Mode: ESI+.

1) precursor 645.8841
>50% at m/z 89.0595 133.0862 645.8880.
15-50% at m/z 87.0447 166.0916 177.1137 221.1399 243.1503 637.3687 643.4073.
By mass alone: 89.0595 C4H9O2+, 87.0447 C4H7O2+. Often a marker: 89.0595 (polyethylene glycol unit); isomers are possible. tR 3.7 min.

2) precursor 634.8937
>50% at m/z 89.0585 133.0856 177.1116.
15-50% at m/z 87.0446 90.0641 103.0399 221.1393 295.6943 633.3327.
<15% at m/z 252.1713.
By mass alone: 87.0446 C4H7O2+. tR 3.7 min.

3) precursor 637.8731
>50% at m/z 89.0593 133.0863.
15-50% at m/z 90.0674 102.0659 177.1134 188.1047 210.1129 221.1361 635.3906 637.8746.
By mass alone: 89.0593 C4H9O2+. Often a marker: 89.0593 (polyethylene glycol unit); isomers are possible. tR 3.7 min.

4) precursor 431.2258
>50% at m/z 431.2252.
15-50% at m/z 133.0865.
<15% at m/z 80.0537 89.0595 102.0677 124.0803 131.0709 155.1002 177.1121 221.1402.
Likely formula C19H36O9 ([M+Na]+, ion C19H36NaO9+). Another ion of the same compound would help confirm this. Confidence 0.84. tR 3.7 min.
Assigned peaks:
- 431.2252 = C19H36NaO9+ precursor
- 177.1121 = C8H17O4+
- 131.0709 = C6H11O3+
- 89.0595 = C4H9O2+

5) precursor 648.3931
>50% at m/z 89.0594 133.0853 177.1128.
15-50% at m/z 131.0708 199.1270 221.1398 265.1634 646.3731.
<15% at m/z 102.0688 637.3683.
Ion formula probably C32H58NO12+. A better scan would help confirm this. Confidence 0.82. tR 3.7 min.
Assigned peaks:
- 265.1634 = C12H25O6+
- 221.1398 = C13H19NO2+•
- 177.1128 = C8H17O4+
- 131.0708 = C6H11O3+
- 89.0594 = C4H9O2+

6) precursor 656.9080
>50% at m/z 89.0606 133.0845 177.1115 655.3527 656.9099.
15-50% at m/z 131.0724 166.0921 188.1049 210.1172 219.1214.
No confident match or formula. tR 3.7 min.

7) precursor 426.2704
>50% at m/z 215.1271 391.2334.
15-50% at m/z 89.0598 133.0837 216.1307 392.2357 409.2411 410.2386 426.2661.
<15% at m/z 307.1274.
Ion formula probably C20H36N5O5+. Confidence 0.59. tR 3.7 min.
Assigned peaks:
- 426.2661 = C20H36N5O5+ precursor
- 410.2386 = C19H32N5O5+ loss of CH4
- 391.2334 = C20H31N4O4+ loss of H2O + NH3
- 215.1271 = C11H19O4+

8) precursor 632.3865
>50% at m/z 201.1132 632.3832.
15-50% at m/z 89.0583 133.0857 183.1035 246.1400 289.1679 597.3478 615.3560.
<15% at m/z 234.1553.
Ion formula probably C28H58NO14+. A better scan would help confirm this. Confidence 0.84. tR 3.7 min.
Assigned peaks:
- 632.3832 = C28H58NO14+ precursor
- 615.3560 = C28H55O14+ loss of NH3
- 597.3478 = C28H53O13+ loss of H2O + NH3
- 289.1679 = C17H23NO3+•
- 246.1400 = C19H18+•
- 201.1132 = C13H15NO+•
- 183.1035 = C13H13N+•

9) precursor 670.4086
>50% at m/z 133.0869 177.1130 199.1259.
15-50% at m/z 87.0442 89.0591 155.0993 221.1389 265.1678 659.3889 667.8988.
By mass alone: 89.0591 C4H9O2+, 87.0442 C4H7O2+. Often a marker: 89.0591 (polyethylene glycol unit); isomers are possible. tR 3.7 min.

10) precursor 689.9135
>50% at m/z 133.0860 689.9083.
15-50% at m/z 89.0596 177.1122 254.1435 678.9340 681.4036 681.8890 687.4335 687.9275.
By mass alone: 89.0596 C4H9O2+. Often a marker: 89.0596 (polyethylene glycol unit); isomers are possible. tR 3.7 min.

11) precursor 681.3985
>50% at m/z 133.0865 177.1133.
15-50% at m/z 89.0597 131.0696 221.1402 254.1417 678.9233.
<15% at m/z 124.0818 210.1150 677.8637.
By mass alone: 89.0597 C4H9O2+. Often a marker: 89.0597 (polyethylene glycol unit); isomers are possible. tR 3.7 min.

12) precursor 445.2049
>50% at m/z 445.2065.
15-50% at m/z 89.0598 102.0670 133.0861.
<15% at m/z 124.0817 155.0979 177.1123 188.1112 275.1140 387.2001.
By mass alone: 89.0598 C4H9O2+. Often a marker: 89.0598 (polyethylene glycol unit); isomers are possible. tR 3.7 min.

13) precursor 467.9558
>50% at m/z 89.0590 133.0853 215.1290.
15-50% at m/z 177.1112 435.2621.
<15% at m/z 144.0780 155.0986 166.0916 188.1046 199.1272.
By mass alone: 89.0590 C4H9O2+. Often a marker: 89.0590 (polyethylene glycol unit); isomers are possible. tR 3.7 min.

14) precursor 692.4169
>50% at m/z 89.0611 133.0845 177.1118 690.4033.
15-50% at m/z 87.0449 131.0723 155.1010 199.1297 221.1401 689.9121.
Ion formula probably C34H62NO13+. A better scan would help confirm this. tR 3.7 min.

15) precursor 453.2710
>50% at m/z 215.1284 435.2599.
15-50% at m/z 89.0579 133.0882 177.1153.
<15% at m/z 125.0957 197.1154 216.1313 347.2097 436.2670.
Likely formula C21H40O10 ([M+H]+, ion C21H41O10+). A better scan would help confirm this. Confidence 0.79. tR 3.8 min.
Assigned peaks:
- 435.2599 = C21H39O9+ loss of H2O
- 215.1284 = C11H19O4+
- 125.0957 = C8H13O+
Ranked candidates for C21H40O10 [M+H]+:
- O=C(O)CCCCCCCC(=O)OCCOCCOCCOCCOCCOCCO (in silico) 14%
- something else 86%

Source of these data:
Sample origin: Homo sapiens
Mass spectrometer: maXis impact HD
Study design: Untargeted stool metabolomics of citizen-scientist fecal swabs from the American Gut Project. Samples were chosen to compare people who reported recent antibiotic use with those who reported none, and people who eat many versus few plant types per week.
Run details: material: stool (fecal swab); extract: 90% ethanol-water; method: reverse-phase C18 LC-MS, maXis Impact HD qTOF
Study: American Gut Phase 1 - Metabolomics
Tags: human, stool, fecal, metabolome
Repository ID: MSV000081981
